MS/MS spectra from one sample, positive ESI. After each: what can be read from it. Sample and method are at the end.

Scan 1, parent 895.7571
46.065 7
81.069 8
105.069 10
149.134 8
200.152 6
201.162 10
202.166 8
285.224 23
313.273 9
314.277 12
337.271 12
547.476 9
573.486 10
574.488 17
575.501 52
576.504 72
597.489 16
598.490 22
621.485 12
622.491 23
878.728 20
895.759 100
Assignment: Neutral losses: NH3 to 878.728. Small ions: 105.069 C8H9+, 81.069 C6H9+, 46.065 C2H8N+. Formula: undetermined. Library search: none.

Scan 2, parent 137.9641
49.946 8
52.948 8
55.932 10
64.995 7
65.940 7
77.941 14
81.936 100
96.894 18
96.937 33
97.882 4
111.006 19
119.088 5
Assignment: Reads as inorganic or metal-containing ion. Confidence 0.80.

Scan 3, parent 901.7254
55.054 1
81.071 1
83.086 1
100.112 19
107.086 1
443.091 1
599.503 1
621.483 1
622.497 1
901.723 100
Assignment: Composition C57H98NaO6+; not identified further. This ion alone may not settle the call.

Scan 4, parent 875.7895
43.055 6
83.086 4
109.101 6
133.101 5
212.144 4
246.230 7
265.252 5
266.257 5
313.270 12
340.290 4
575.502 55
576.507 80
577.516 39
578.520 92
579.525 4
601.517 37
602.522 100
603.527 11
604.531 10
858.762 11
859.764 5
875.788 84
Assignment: Neutral losses: NH3 to 858.762. Small ions: 109.101 C8H13+. Formula: undetermined. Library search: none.

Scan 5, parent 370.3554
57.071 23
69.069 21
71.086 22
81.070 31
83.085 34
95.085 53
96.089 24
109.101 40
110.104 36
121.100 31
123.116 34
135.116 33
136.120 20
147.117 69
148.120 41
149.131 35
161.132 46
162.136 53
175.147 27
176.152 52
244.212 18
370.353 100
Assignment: Composition C27H45+; not identified further. What was isolated is the M+1 isotope of that ion.

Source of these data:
Source: Homo sapiens
Mass spectrometer: 6545 Q-TOF LC/MS
Dose: 20 uL injection
Project: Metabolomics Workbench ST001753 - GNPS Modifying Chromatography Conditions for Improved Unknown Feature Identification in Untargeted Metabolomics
